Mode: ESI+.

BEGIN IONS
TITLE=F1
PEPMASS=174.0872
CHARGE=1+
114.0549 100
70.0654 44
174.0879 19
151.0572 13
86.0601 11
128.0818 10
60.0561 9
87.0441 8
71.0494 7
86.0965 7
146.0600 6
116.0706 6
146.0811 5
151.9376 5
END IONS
Tentatively 2-oxoarginine, N=C(N)NCCCC(=O)C(=O)O (C6H11N3O3, [M+H]+). Retention time: 68 s.
Assigned peaks: 174.0879 = C6H12N3O3+ (precursor); 128.0818 = C5H10N3O+ loss of CH2O2; 116.0706 = C5H10NO2+ loss of CH2N2O; 114.0549 = C5H8NO2+ loss of CH4N2O; 87.0441 = C4H7O2+ loss of C2H5N3O; 86.0965 = C5H12N+ loss of CN2O3; 86.0601 = C4H8NO+ loss of C2H4N2O2; 71.0494 = C4H7O+; 70.0654 = C4H8N+
Ranked candidates for C6H11N3O3 [M+H]+: 2-oxoarginine, N=C(N)NCCCC(=O)C(=O)O (51%); other (49%)

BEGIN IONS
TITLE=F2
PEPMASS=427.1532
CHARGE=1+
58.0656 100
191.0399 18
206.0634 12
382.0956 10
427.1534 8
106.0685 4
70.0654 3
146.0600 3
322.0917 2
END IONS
Best ion formula, uncertain: C19H27N2O7S+. Retention time: 68 s.
Assigned peaks: 427.1534 = C19H27N2O7S+ (precursor); 382.0956 = C17H20NO7S+ loss of C2H7N; 206.0634 = C11H12NOS+; 191.0399 = C10H9NOS+•; 58.0656 = C3H8N+

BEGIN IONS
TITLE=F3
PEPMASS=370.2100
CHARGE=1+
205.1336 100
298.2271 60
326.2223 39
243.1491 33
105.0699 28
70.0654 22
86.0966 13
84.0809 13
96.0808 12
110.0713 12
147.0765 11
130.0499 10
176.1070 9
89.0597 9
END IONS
Fragments with one fitting formula: 147.0765 C5H11N2O3+, 130.0499 C5H8NO3+, 110.0713 C5H8N3+, 105.0699 C8H9+, 96.0808 C6H10N+, 89.0597 C4H9O2+, 86.0966 C5H12N+, 84.0809 C5H10N+, 70.0654 C4H8N+. Retention time: 69 s.

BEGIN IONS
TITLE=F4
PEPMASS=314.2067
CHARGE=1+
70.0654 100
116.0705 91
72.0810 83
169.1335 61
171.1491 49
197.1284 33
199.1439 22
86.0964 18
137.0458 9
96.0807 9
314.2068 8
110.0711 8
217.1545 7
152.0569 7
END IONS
[M+H]+ of C15H27N3O4; a weak lead is Val-Val-Pro, CC(C)C(N)C(=O)NC(C(=O)N1CCCC1C(=O)O)C(C)C or something close to it. Likely class: Carboxylic acids and derivatives. Retention time: 70 s.
Assigned peaks: 314.2068 = C15H28N3O4+ (precursor); 217.1545 = C10H21N2O3+ loss of C5H7NO; 199.1439 = C10H19N2O2+; 197.1284 = C10H17N2O2+; 171.1491 = C9H19N2O+; 169.1335 = C9H17N2O+; 116.0705 = C5H10NO2+; 110.0711 = C5H8N3+; 96.0807 = C6H10N+; 86.0964 = C5H12N+; 72.0810 = C4H10N+; 70.0654 = C4H8N+
Ranked candidates for C15H27N3O4 [M+H]+: Val-Val-Pro, CC(C)C(N)C(=O)NC(C(=O)N1CCCC1C(=O)O)C(C)C (57%); other (43%)

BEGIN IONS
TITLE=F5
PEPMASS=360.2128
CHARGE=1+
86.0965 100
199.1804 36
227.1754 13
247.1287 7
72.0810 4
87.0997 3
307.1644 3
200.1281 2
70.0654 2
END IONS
Ion C16H30N3O6+, likely [M+H]+ of C16H29N3O6; structure open. Retention time: 72 s.
Assigned peaks: 247.1287 = C10H19N2O5+; 227.1754 = C12H23N2O2+; 199.1804 = C11H23N2O+; 86.0965 = C5H12N+; 72.0810 = C4H10N+
Ranked candidates for C16H29N3O6 [M+H]+: Ile-Ile-Asp, CCC(C)C(N)C(=O)NC(C(=O)NC(CC(=O)O)C(=O)O)C(C)CC (11%); Ile-Leu-Asp, CCC(C)C(N)C(=O)NC(CC(C)C)C(=O)NC(CC(=O)O)C(=O)O (9%); Leu-Ile-Asp, CCC(C)C(NC(=O)C(N)CC(C)C)C(=O)NC(CC(=O)O)C(=O)O (8%); Leu-Leu-Asp, CC(C)CC(N)C(=O)NC(CC(C)C)C(=O)NC(CC(=O)O)C(=O)O (6%); other (66%)

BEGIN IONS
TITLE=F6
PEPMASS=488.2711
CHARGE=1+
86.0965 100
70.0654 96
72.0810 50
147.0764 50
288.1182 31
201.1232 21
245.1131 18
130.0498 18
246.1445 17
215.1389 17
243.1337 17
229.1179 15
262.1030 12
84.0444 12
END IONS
Best ion formula, uncertain: C21H38N5O8+. Retention time: 74 s.
Assigned peaks: 288.1182 = C11H18N3O6+; 262.1030 = C9H16N3O6+; 246.1445 = C10H20N3O4+; 245.1131 = C10H17N2O5+; 243.1337 = C11H19N2O4+; 229.1179 = C10H17N2O4+; 215.1389 = C10H19N2O3+; 201.1232 = C9H17N2O3+; 147.0764 = C5H11N2O3+; 130.0498 = C5H8NO3+; 86.0965 = C5H12N+; 84.0444 = C4H6NO+; 72.0810 = C4H10N+; 70.0654 = C4H8N+

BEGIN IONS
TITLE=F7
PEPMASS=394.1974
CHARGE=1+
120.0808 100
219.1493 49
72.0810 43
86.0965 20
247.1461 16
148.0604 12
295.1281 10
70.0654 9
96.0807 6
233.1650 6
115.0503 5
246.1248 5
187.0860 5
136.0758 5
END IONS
Ion C19H28N3O6+, likely [M+H]+ of C19H27N3O6; structure open. A better scan would help confirm this. Retention time: 74 s.
Assigned peaks: 295.1281 = C14H19N2O5+ loss of C5H9NO; 233.1650 = C14H21N2O+; 219.1493 = C13H19N2O+; 187.0860 = C11H11N2O+; 148.0604 = C5H10NO4+; 136.0758 = C8H10NO+; 120.0808 = C8H10N+; 115.0503 = C4H7N2O2+; 96.0807 = C6H10N+; 86.0965 = C5H12N+; 72.0810 = C4H10N+; 70.0654 = C4H8N+
Ranked candidates for C19H27N3O6 [M+H]+: Phe-Val-Glu, CC(C)C(NC(=O)C(N)Cc1ccccc1)C(=O)NC(CCC(=O)O)C(=O)O (17%); Val-Phe-Glu, CC(C)C(N)C(=O)NC(Cc1ccccc1)C(=O)NC(CCC(=O)O)C(=O)O (4%); other (79%)

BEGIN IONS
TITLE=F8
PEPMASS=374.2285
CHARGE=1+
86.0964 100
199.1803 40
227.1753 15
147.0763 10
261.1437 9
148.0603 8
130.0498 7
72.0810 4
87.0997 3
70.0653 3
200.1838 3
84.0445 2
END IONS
[M+H]+ of C17H31N3O6; a weak lead is Ile-Ile-Glu, CCC(C)C(N)C(=O)NC(C(=O)NC(CCC(=O)O)C(=O)O)C(C)CC or something close to it. Retention time: 75 s.
Assigned peaks: 261.1437 = C11H21N2O5+; 227.1753 = C12H23N2O2+; 199.1803 = C11H23N2O+; 148.0603 = C5H10NO4+; 147.0763 = C5H11N2O3+; 130.0498 = C5H8NO3+; 86.0964 = C5H12N+; 72.0810 = C4H10N+
Ranked candidates for C17H31N3O6 [M+H]+: Ile-Ile-Glu, CCC(C)C(N)C(=O)NC(C(=O)NC(CCC(=O)O)C(=O)O)C(C)CC (16%); Leu-Leu-Glu, CC(C)CC(N)C(=O)NC(CC(C)C)C(=O)NC(CCC(=O)O)C(=O)O (10%); Ile-Leu-Glu, CCC(C)C(N)C(=O)NC(CC(C)C)C(=O)NC(CCC(=O)O)C(=O)O (7%); Leu-Ile-Glu, CCC(C)C(NC(=O)C(N)CC(C)C)C(=O)NC(CCC(=O)O)C(=O)O (5%); other (62%)

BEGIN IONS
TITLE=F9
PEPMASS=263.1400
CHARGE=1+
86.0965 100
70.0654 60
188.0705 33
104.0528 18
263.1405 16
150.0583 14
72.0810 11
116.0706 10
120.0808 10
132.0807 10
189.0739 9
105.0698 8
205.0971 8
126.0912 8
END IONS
Best ion formula, uncertain: C14H19N2O3+. Possibly formed in the source. Retention time: 76 s.
Assigned peaks: 263.1405 = C14H19N2O3+ (precursor); 205.0971 = C11H13N2O2+ loss of C3H6O; 188.0705 = C11H10NO2+ loss of C3H9NO; 132.0807 = C9H10N+; 126.0912 = C7H12NO+; 120.0808 = C8H10N+; 116.0706 = C5H10NO2+; 105.0698 = C8H9+; 86.0965 = C5H12N+; 72.0810 = C4H10N+; 70.0654 = C4H8N+

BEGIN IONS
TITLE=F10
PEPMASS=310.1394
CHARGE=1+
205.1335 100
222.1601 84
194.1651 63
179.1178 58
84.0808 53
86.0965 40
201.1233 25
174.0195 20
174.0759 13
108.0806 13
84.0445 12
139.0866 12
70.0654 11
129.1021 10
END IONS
Formula candidates: C14H20N3O5+ (95% of fragment height). The first would be C14H19N3O5 as [M+H]+. Assuming C14H20N3O5+: assigned ions: 222.1601 C12H20N3O+, 205.1335 C12H17N2O+, 201.1233 C9H17N2O3+, 194.1651 C11H20N3+, 179.1178 C10H15N2O+, 174.0759 C7H12NO4+, 139.0866 C7H11N2O+, 129.1021 C6H13N2O+, 108.0806 C7H10N+, 86.0965 C5H12N+, 84.0808 C5H10N+, 84.0445 C4H6NO+, 70.0654 C4H8N+. Retention time: 77 s.

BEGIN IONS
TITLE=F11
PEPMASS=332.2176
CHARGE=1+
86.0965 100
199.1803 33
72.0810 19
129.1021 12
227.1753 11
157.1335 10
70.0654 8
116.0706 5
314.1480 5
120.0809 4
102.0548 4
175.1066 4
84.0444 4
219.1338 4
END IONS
Ion C15H30N3O5+, likely [M+H]+ of C15H29N3O5; structure open. Likely class: Polypeptides. Retention time: 78 s.
Assigned peaks: 227.1753 = C12H23N2O2+; 199.1803 = C11H23N2O+; 157.1335 = C8H17N2O+; 129.1021 = C6H13N2O+; 120.0809 = C8H10N+; 116.0706 = C5H10NO2+; 102.0548 = C4H8NO2+; 86.0965 = C5H12N+; 72.0810 = C4H10N+; 70.0654 = C4H8N+
Ranked candidates for C15H29N3O5 [M+H]+: Ile-Ile-Ser, CCC(C)C(N)C(=O)NC(C(=O)NC(CO)C(=O)O)C(C)CC (9%); Ile-Leu-Ser, CCC(C)C(N)C(=O)NC(CC(C)C)C(=O)NC(CO)C(=O)O (8%); Leu-Ile-Ser, CCC(C)C(NC(=O)C(N)CC(C)C)C(=O)NC(CO)C(=O)O (7%); Leu-Leu-Ser, CC(C)CC(N)C(=O)NC(CC(C)C)C(=O)NC(CO)C(=O)O (5%); other (71%)

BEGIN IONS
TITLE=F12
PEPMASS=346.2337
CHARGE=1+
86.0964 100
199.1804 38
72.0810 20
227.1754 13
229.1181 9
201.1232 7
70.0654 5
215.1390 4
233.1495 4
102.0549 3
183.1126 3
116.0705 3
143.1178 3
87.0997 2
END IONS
[M+H]+ of C16H31N3O5; a weak lead is Leu-Leu-Thr, CC(C)CC(N)C(=O)NC(CC(C)C)C(=O)NC(C(=O)O)C(C)O or something close to it. Likely class: Polypeptides. Retention time: 78 s.
Assigned peaks: 233.1495 = C10H21N2O4+; 229.1181 = C10H17N2O4+; 227.1754 = C12H23N2O2+; 215.1390 = C10H19N2O3+; 201.1232 = C9H17N2O3+; 199.1804 = C11H23N2O+; 86.0964 = C5H12N+; 72.0810 = C4H10N+; 70.0654 = C4H8N+

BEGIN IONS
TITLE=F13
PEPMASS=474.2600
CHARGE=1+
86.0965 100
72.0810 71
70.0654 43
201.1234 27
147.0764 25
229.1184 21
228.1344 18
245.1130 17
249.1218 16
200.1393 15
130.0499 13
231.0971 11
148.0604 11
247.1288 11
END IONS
Fragments with one fitting formula: 148.0604 C5H10NO4+, 147.0764 C5H11N2O3+, 130.0499 C5H8NO3+, 86.0965 C5H12N+, 72.0810 C4H10N+, 70.0654 C4H8N+. Formula candidates: C25H36N3O6+ (95% of fragment height). Retention time: 84 s.

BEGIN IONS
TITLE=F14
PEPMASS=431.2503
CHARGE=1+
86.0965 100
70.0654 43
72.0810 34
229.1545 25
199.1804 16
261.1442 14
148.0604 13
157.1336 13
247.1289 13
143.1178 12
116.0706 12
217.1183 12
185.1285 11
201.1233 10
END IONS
Best ion formula, uncertain: C19H35N4O7+. Retention time: 85 s.
Assigned peaks: 261.1442 = C11H21N2O5+; 247.1289 = C10H19N2O5+; 229.1545 = C11H21N2O3+; 217.1183 = C9H17N2O4+; 201.1233 = C9H17N2O3+; 199.1804 = C11H23N2O+; 185.1285 = C9H17N2O2+; 157.1336 = C8H17N2O+; 148.0604 = C5H10NO4+; 143.1178 = C7H15N2O+; 116.0706 = C5H10NO2+; 86.0965 = C5H12N+; 72.0810 = C4H10N+; 70.0654 = C4H8N+

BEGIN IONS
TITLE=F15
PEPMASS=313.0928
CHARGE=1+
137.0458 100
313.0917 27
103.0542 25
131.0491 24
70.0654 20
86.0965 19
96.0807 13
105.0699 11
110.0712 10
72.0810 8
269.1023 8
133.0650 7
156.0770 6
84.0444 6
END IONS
Formula candidates: C15H13N4O4+ (97% of fragment height). The first would be C15H12N4O4 as [M+H]+. Assuming C15H13N4O4+: main product ions: 269.1023 C14H13N4O2+, 137.0458 C5H5N4O+, 133.0650 C9H9O+, 131.0491 C9H7O+, 110.0712 C5H8N3+, 105.0699 C8H9+, 103.0542 C8H7+, 84.0444 C4H6NO+. Retention time: 85 s.

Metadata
Source given for the study: environmental samples
Instrument: Q Exactive
Preparation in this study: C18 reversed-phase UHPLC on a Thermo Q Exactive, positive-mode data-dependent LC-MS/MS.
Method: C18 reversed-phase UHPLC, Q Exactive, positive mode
Title: EMP 500 Metabolomics
MassIVE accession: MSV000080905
